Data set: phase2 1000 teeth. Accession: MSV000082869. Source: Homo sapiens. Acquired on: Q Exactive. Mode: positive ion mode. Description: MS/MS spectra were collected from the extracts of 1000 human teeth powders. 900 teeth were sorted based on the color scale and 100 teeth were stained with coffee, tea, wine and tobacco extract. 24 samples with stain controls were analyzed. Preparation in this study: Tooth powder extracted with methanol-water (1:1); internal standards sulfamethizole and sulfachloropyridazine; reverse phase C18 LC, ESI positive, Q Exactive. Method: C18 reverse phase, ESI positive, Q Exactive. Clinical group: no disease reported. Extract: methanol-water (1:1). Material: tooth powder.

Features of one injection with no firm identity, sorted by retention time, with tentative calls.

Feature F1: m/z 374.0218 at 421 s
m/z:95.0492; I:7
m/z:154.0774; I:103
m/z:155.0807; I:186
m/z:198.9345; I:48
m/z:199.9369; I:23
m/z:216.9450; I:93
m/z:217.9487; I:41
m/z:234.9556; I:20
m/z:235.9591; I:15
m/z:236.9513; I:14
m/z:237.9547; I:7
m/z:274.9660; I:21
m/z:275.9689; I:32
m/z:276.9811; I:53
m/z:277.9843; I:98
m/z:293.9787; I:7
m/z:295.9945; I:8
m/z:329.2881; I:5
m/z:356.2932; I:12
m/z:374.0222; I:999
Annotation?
Reads as inorganic or metal-containing ion. Estimated probability 0.80.

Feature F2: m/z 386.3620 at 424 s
m/z:81.0699; I:255; label:C6H9+
m/z:83.0855; I:450; label:C6H11+
m/z:85.1011; I:174; label:C6H13+
m/z:95.0853; I:519; label:C7H11+
m/z:97.1010; I:698; label:C7H13+
m/z:107.0852; I:122; label:C8H11+
m/z:109.1010; I:634; label:C8H13+
m/z:111.0802; I:137; label:C7H11O+
m/z:111.1166; I:648; label:C8H15+
m/z:113.0594; I:999; label:C6H9O2+
m/z:119.0850; I:107; label:C9H11+
m/z:121.1009; I:121; label:C9H13+
m/z:123.1165; I:338; label:C9H15+
m/z:125.1322; I:197; label:C9H17+
m/z:127.1116; I:75; label:C8H15O+
m/z:133.1007; I:109; label:C10H13+
m/z:137.0958; I:130; label:C9H13O+
m/z:137.1322; I:181; label:C10H17+
m/z:139.1114; I:310; label:C9H15O+
m/z:141.0905; I:86; label:C8H13O2+
m/z:147.1162; I:77; label:C11H15+
m/z:151.1116; I:95; label:C10H15O+
m/z:155.1063; I:150; label:C9H15O2+
m/z:157.1220; I:227; label:C9H17O2+
m/z:161.1323; I:99; label:C12H17+
m/z:169.1219; I:185; label:C10H17O2+
m/z:261.2567; I:114
m/z:275.2723; I:117; label:C20H35+
m/z:277.2882; I:185; label:C20H37+
m/z:279.2669; I:96
m/z:305.3190; I:420; label:C22H41+ loss of CH7NO3
m/z:309.3122; I:74
m/z:315.3038; I:473; label:C23H39+ loss of H9NO3
m/z:323.3297; I:219; label:C22H43O+ loss of CH5NO2
m/z:333.3143; I:641; label:C23H41O+ loss of 2 H2O + NH3
m/z:351.3248; I:233; label:C23H43O2+ loss of H2O + NH3
What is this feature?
Ion C23H48NO3+, likely [M+NH4]+ of C23H44O3; structure open. Estimated probability 0.88.

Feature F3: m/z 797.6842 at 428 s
m/z:81.0699; I:35
m/z:83.0854; I:50; label:C6H11+
m/z:85.1012; I:92; label:C6H13+
m/z:95.0854; I:96; label:C7H11+
m/z:97.1013; I:31
m/z:99.0803; I:130; label:C6H11O+
m/z:107.0853; I:87; label:C8H11+
m/z:109.1010; I:123; label:C8H13+
m/z:109.9930; I:27
m/z:111.0802; I:99; label:C7H11O+
m/z:111.1162; I:34
m/z:113.0594; I:44; label:C6H9O2+
m/z:121.1010; I:113; label:C9H13+
m/z:123.1166; I:39
m/z:125.0961; I:211; label:C8H13O+
m/z:143.0698; I:32
m/z:151.1319; I:24
m/z:153.0908; I:44; label:C9H13O2+
m/z:167.1062; I:97; label:C10H15O2+
m/z:171.1013; I:999; label:C9H15O3+
m/z:184.0724; I:93
m/z:184.1331; I:41
m/z:197.2258; I:32
m/z:240.1955; I:140
m/z:251.1620; I:23
m/z:289.2896; I:153; label:C21H37+
m/z:307.2986; I:166; label:C21H39O+
m/z:335.3304; I:244; label:C23H43O+
m/z:345.3152; I:35
m/z:363.3249; I:518; label:C24H43O2+
m/z:381.3355; I:733; label:C24H45O3+
m/z:452.3649; I:30
m/z:490.1229; I:28
m/z:492.2289; I:25
m/z:681.2410; I:25
m/z:761.8434; I:27
Best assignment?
Ion formula probably C48H93O8+. Estimated probability 0.78.

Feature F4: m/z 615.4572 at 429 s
m/z:80.0542; I:15
m/z:81.0698; I:27; label:C6H9+
m/z:83.0855; I:25; label:C6H11+
m/z:85.1009; I:25; label:C6H13+
m/z:87.0261; I:6
m/z:87.0440; I:26; label:C4H7O2+
m/z:89.0595; I:189
m/z:95.0852; I:27; label:C7H11+
m/z:97.1011; I:34; label:C7H13+
m/z:102.0673; I:15
m/z:107.0853; I:6
m/z:109.1009; I:16; label:C8H13+
m/z:111.1166; I:16; label:C8H15+
m/z:117.0907; I:15; label:C6H13O2+
m/z:119.0854; I:39; label:C9H11+
m/z:120.0886; I:10
m/z:121.1010; I:13; label:C9H13+
m/z:124.0808; I:7
m/z:133.0856; I:87
m/z:133.1010; I:12; label:C10H13+
m/z:135.1162; I:13; label:C10H15+
m/z:149.1323; I:13; label:C11H17+
m/z:163.1479; I:11; label:C12H19+
m/z:177.1118; I:33
m/z:221.1384; I:13
m/z:235.1298; I:13; label:C12H20NaO3+
m/z:245.2256; I:19; label:C18H29+
m/z:263.2364; I:18; label:C18H31O+
m/z:297.2239; I:146
m/z:317.2080; I:25; label:C18H30NaO3+
m/z:319.2236; I:16; label:C18H32NaO3+
m/z:333.2029; I:18; label:C18H30NaO4+
m/z:335.2184; I:161; label:C18H32NaO4+
m/z:337.2343; I:166; label:C18H34NaO4+
m/z:597.4493; I:20; label:C36H62NaO5+ loss of H2O
m/z:615.4582; I:999; label:C36H64NaO6+ precursor
Annotation?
Ion formula probably C36H64NaO6+. This scan alone may not settle the call. Estimated probability 0.81.

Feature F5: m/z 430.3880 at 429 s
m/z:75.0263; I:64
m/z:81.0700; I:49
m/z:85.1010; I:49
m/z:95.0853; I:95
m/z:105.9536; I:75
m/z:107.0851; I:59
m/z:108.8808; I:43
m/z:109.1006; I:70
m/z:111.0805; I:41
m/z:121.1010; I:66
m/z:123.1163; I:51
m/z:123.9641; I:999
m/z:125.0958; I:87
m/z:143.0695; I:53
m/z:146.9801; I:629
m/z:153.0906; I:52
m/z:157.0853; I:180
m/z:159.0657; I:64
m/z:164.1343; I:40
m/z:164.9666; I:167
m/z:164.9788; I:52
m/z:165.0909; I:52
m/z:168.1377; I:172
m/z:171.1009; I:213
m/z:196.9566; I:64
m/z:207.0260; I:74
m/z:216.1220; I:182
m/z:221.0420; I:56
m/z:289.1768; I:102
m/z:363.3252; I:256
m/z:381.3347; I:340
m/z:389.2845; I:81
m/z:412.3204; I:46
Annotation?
Composition C25H52NO4+; not identified further. This scan alone may not settle the call. Some main peaks are unassigned, so the spectrum may be mixed.

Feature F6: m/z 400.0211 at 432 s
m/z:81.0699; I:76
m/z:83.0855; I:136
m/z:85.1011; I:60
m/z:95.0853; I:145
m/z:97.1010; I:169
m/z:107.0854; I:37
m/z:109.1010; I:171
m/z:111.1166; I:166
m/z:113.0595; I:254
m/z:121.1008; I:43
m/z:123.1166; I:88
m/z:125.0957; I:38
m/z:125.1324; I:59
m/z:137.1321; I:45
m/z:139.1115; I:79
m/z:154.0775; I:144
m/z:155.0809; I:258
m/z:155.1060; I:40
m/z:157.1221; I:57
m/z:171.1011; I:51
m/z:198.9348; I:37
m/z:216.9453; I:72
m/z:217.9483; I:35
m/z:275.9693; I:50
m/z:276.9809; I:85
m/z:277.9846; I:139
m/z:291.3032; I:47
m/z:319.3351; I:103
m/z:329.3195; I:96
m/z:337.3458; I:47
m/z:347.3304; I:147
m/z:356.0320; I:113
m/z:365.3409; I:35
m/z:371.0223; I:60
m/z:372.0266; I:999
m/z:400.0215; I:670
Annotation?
Mass differences fit CO to 372.0266, CO2 to 356.0320. Small ions: 171.1011 C9H15O3+, 157.1221 C9H17O2+, 139.1115 C9H15O+, 125.1324 C9H17+, 123.1166 C9H15+, 113.0595 C6H9O2+, 111.1166 C8H15+, 109.1010 C8H13+, 97.1010 C7H13+, 95.0853 C7H11+, 85.1011 C6H13+, 83.0855 C6H11+, 81.0699 C6H9+. No confident formula. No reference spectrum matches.

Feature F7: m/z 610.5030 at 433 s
m/z:79.0543; I:102; label:C6H7+
m/z:81.0699; I:462; label:C6H9+
m/z:83.0856; I:133; label:C6H11+
m/z:91.0541; I:132; label:C7H7+
m/z:93.0697; I:271; label:C7H9+
m/z:95.0853; I:341; label:C7H11+
m/z:97.1010; I:134; label:C7H13+
m/z:99.0802; I:107; label:C6H11O+
m/z:105.0699; I:128; label:C8H9+
m/z:107.0853; I:219; label:C8H11+
m/z:109.1009; I:180; label:C8H13+
m/z:111.0802; I:114; label:C7H11O+
m/z:119.0853; I:121; label:C9H11+
m/z:121.1009; I:246; label:C9H13+
m/z:131.0853; I:93; label:C10H11+
m/z:133.1009; I:262; label:C10H13+
m/z:135.1163; I:266; label:C10H15+
m/z:137.0958; I:99; label:C9H13O+
m/z:147.1165; I:180; label:C11H15+
m/z:149.1323; I:502; label:C11H17+
m/z:151.1114; I:130; label:C10H15O+
m/z:159.1167; I:236; label:C12H15+
m/z:161.1325; I:135; label:C12H17+
m/z:165.1270; I:80; label:C11H17O+
m/z:177.1274; I:128; label:C12H17O+
m/z:195.1376; I:999; label:C12H19O2+
m/z:213.1480; I:500; label:C12H21O3+
m/z:259.2049; I:107; label:C18H27O+
m/z:263.1642; I:95; label:C16H23O3+
m/z:263.2366; I:104; label:C18H31O+
m/z:275.1993; I:194; label:C18H27O2+
m/z:277.2155; I:695; label:C18H29O2+
m/z:295.2255; I:463; label:C18H31O3+
m/z:311.2029; I:160
m/z:312.2055; I:154
m/z:447.3455; I:88
What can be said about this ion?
Ion C36H68NO6+, likely [M+NH4]+ of C36H64O6; structure open. Estimated probability 0.75.

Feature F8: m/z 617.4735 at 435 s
m/z:321.2399; I:17; label:C18H34NaO3+
m/z:335.2184; I:11; label:C18H32NaO4+
m/z:336.2205; I:6
m/z:337.2339; I:187; label:C18H34NaO4+
m/z:339.2502; I:119; label:C18H36NaO4+
m/z:599.4625; I:15; label:C36H64NaO5+ loss of H2O
m/z:617.4737; I:999; label:C36H66NaO6+ precursor
Annotation?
Ion formula probably C36H66NaO6+. Estimated probability 0.68.

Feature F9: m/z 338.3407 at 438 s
m/z:79.0542; I:62; label:C6H7+
m/z:81.0699; I:350; label:C6H9+
m/z:83.0855; I:582; label:C6H11+
m/z:85.1011; I:151; label:C6H13+
m/z:86.0599; I:84; label:C4H8NO+
m/z:93.0697; I:137; label:C7H9+
m/z:95.0853; I:389; label:C7H11+
m/z:97.0646; I:159; label:C6H9O+
m/z:97.1010; I:572; label:C7H13+
m/z:100.0755; I:173; label:C5H10NO+
m/z:107.0853; I:161; label:C8H11+
m/z:109.1010; I:261; label:C8H13+
m/z:111.0802; I:168; label:C7H11O+
m/z:111.1166; I:277; label:C8H15+
m/z:114.0911; I:202; label:C6H12NO+
m/z:121.1009; I:274; label:C9H13+
m/z:123.1166; I:133; label:C9H15+
m/z:125.0959; I:121; label:C8H13O+
m/z:125.1321; I:78; label:C9H17+
m/z:128.1067; I:121; label:C7H14NO+
m/z:135.1165; I:313; label:C10H15+
m/z:137.1322; I:66; label:C10H17+
m/z:139.1115; I:81; label:C9H15O+
m/z:142.1224; I:72; label:C8H16NO+
m/z:149.1322; I:232; label:C11H17+
m/z:153.1273; I:59; label:C10H17O+
m/z:156.1384; I:62; label:C9H18NO+
m/z:163.1478; I:142; label:C12H19+
m/z:167.1426; I:42; label:C11H19O+
m/z:177.1634; I:81; label:C13H21+
m/z:184.1695; I:42; label:C11H22NO+
m/z:191.1790; I:52
m/z:205.1947; I:45
m/z:303.3036; I:342; label:C22H39+ loss of H2O + NH3
m/z:321.3145; I:410; label:C22H41O+ loss of NH3
m/z:338.3409; I:999; label:C22H44NO+ precursor
Identity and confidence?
Ion C22H44NO+, likely [M+H]+ of C22H43NO; structure open. Likely class: Fatty Acyls. Estimated probability 0.98.

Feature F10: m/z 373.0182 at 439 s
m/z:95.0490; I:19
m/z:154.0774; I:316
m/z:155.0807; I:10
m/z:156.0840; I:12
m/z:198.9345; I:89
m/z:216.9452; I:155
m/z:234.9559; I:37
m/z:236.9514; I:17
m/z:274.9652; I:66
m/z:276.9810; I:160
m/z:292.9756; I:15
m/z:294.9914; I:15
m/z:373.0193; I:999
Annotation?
Reads as inorganic or metal-containing ion. Estimated probability 0.80.

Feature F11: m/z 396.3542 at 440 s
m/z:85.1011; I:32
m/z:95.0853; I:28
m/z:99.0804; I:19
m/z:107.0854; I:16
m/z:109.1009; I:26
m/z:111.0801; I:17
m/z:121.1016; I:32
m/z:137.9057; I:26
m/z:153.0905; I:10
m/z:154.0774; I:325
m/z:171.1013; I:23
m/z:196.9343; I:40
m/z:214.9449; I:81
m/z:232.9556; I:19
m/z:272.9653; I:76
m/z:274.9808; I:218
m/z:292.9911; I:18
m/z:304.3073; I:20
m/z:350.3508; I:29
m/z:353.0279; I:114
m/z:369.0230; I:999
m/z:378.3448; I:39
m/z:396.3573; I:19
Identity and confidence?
Composition C25H47O3+; not identified further. The selected precursor is its M+1 isotope peak.

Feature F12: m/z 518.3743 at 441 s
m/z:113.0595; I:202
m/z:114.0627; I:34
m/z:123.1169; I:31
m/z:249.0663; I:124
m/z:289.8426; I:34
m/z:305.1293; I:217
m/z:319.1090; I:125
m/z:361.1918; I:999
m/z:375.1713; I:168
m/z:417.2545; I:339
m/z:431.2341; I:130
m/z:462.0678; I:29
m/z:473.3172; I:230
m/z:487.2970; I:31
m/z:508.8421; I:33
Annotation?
Mass differences fit C2H7N to 473.3172. Small ions: 113.0595 C6H9O2+. Formula candidates: C31H53NO3P+ (score 0.20, explains 63%). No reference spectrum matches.

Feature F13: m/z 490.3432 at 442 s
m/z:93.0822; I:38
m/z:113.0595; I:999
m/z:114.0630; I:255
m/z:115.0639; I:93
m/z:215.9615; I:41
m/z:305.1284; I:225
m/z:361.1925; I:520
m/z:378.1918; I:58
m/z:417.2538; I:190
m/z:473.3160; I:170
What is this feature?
Ion formula probably C29H49NO3P+. This scan alone may not settle the call.

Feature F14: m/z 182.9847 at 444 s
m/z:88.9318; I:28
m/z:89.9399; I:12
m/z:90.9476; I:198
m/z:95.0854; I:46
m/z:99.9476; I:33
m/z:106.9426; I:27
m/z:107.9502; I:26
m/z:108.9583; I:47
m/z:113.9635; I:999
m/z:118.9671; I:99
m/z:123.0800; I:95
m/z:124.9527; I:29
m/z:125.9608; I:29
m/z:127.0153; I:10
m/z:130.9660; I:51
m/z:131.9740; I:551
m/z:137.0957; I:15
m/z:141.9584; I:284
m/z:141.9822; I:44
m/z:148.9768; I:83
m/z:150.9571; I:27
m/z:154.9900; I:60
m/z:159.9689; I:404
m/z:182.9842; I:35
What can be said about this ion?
Reads as inorganic or metal-containing ion. Estimated probability 0.80.

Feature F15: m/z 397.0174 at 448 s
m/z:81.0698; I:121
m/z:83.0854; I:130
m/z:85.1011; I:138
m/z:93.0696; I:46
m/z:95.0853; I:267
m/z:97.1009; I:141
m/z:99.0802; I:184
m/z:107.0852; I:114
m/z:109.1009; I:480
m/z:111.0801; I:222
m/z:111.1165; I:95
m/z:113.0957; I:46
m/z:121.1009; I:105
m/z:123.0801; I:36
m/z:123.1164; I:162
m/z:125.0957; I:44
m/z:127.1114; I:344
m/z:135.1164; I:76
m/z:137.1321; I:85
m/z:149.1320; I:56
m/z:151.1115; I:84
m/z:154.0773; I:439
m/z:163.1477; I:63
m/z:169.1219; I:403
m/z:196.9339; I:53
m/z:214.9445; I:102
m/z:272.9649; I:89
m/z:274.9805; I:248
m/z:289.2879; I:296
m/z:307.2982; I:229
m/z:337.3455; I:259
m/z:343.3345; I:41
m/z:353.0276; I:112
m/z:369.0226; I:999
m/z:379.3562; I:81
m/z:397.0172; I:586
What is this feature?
Mass differences fit CO to 369.0226, CO2 to 353.0276. Small ions: 169.1219 C10H17O2+, 163.1477 C12H19+, 151.1115 C10H15O+, 149.1320 C11H17+, 137.1321 C10H17+, 135.1164 C10H15+, 127.1114 C8H15O+, 123.1164 C9H15+, 121.1009 C9H13+, 111.1165 C8H15+, 111.0801 C7H11O+, 109.1009 C8H13+, 107.0852 C8H11+, 99.0802 C6H11O+, 97.1009 C7H13+, 95.0853 C7H11+, 85.1011 C6H13+, 83.0854 C6H11+, 81.0698 C6H9+. No confident formula. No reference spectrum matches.

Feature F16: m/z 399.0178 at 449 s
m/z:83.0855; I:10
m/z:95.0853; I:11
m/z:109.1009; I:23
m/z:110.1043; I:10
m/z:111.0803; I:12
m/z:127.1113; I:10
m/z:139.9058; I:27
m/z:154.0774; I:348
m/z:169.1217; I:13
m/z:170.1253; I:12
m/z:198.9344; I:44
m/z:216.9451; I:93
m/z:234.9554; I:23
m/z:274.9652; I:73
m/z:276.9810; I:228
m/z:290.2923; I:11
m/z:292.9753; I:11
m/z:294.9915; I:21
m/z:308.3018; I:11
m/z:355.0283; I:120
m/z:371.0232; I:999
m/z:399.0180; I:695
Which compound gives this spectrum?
Mass differences fit CO to 371.0232, CO2 to 355.0283. Formula candidates: C15H16BrN2O6+ (score 0.30, explains 87%). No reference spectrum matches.
